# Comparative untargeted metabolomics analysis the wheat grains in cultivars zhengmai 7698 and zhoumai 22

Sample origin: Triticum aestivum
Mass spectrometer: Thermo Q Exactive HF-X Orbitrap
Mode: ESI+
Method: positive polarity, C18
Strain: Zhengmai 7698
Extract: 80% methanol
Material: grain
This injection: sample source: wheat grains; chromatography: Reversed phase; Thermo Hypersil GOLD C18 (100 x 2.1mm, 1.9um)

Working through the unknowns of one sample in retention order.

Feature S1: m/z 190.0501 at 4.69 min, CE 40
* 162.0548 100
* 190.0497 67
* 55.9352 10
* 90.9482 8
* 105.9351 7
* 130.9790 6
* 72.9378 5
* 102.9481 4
Ion formula C10H8NO3+; adduct and structure open. A better scan would help confirm this. Estimated probability 0.97. The spectrum may be mixed.
Chance of each structure for C10H7NO3 [M+H]+: 0.23 Kynurenic acid, O=C(O)c1cc(=O)c2ccccc2[nH]1; 0.07 8-hydroxy-2-quinolinecarboxylic acid, O=C(O)c1ccc2cccc(O)c2n1; 0.03 (4-oxo-1H-quinolin-2-yl) formate, O=COc1cc(=O)c2ccccc2[nH]1; 0.67 other
Annotated peaks: 190.0497 C10H8NO3+ (precursor); 162.0548 C9H8NO2+ (CO lost)

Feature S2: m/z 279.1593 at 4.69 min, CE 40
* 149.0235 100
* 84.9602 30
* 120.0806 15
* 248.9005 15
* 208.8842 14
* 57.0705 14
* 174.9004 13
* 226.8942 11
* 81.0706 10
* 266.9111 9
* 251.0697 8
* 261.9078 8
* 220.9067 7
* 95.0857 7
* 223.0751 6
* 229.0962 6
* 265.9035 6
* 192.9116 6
By mass alone: 120.0806 C8H10N+, 95.0857 C7H11+, 81.0706 C6H9+, 57.0705 C4H9+. Ranked ion formulas (unconfirmed): C16H23O4+, score 0.13. The spectrum may be mixed.

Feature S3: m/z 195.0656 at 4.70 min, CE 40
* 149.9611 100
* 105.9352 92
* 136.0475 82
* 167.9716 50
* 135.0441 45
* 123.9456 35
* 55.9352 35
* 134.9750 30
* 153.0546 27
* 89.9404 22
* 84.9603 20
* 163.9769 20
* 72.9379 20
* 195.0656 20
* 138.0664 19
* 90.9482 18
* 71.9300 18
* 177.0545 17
Tentative composition C10H11O4+. This ion alone may not settle the call. Much of the strong signal is not assigned to this ion. The spectrum may be mixed.
